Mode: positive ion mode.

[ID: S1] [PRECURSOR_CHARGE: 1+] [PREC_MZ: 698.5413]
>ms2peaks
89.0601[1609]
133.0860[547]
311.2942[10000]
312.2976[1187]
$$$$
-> Fragments with one fitting formula: 133.0860 C6H13O3+, 89.0601 C4H9O2+. Often a marker: 89.0601 (polyethylene glycol unit); isomers are possible. RT 8.3 min.

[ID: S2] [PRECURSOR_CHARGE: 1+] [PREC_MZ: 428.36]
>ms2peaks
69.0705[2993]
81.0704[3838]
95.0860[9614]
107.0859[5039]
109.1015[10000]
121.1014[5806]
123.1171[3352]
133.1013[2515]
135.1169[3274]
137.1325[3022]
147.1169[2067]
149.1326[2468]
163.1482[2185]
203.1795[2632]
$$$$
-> Composition C29H47O2+; not identified further. What was isolated is the M+1 isotope of that ion. Estimated probability 0.94. RT 8.3 min.

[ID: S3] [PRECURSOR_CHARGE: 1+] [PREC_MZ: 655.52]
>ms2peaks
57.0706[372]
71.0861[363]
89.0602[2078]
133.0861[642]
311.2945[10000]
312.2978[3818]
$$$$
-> Tentatively CCCCCCCCCCCCCCCCCC(=O)OCCOCCOCCOCCOCCOCCOCCOCCO or a related isomer (C34H68O10, [M+NH4]+). What was isolated is the M+1 isotope of that ion. Estimated probability 0.57. RT 8.3 min.

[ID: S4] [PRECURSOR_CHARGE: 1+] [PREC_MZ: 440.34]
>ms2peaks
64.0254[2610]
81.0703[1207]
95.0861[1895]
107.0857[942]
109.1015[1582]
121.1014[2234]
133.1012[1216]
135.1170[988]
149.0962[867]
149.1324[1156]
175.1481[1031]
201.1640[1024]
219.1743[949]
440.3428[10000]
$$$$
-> Fragments with one fitting formula: 149.1324 C11H17+, 149.0962 C10H13O+, 135.1170 C10H15+, 133.1012 C10H13+, 109.1015 C8H13+, 107.0857 C8H11+, 95.0861 C7H11+, 81.0703 C6H9+. RT 8.3 min.

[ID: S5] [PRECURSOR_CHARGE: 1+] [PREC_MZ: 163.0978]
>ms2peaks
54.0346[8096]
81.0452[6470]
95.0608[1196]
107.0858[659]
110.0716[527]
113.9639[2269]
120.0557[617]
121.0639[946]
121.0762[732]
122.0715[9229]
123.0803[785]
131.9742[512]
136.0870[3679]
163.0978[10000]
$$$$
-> Fragments with one fitting formula: 136.0870 C7H10N3+, 123.0803 C8H11O+, 122.0715 C6H8N3+, 121.0762 C7H9N2+, 120.0557 C6H6N3+, 110.0716 C5H8N3+, 107.0858 C8H11+, 95.0608 C5H7N2+, 81.0452 C4H5N2+. RT 8.4 min.

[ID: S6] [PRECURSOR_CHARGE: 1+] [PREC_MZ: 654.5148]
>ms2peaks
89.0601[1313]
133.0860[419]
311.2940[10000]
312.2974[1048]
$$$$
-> Fragments with one fitting formula: 89.0601 C4H9O2+. RT 8.4 min.

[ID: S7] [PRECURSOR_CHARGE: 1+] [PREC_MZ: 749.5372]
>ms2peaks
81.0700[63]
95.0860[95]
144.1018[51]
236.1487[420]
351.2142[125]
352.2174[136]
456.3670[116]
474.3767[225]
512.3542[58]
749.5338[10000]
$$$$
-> Fragments with one fitting formula: 144.1018 C7H14NO2+, 95.0860 C7H11+, 81.0700 C6H9+. RT 8.4 min.

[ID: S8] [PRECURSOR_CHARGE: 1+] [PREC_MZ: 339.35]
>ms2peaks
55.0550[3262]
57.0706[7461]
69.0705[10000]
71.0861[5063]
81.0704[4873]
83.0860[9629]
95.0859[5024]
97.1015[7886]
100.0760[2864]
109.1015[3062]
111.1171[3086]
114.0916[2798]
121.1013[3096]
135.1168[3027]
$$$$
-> Fragments with one fitting formula: 135.1168 C10H15+, 114.0916 C6H12NO+, 111.1171 C8H15+, 109.1015 C8H13+, 100.0760 C5H10NO+, 97.1015 C7H13+, 95.0859 C7H11+, 83.0860 C6H11+, 81.0704 C6H9+, 71.0861 C5H11+, 69.0705 C5H9+. RT 8.4 min.

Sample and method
Source: Euphorbiaceae
Instrument: Q-Exactive Plus
Preparation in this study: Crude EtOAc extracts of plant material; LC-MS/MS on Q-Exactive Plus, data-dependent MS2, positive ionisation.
Setting: New Caledonia
Method: Q-Exactive Plus, ddMS2, positive mode
Extract: ethyl acetate
Material: plant crude extract
Data set: New Caledonian Euphorbiaceae part2
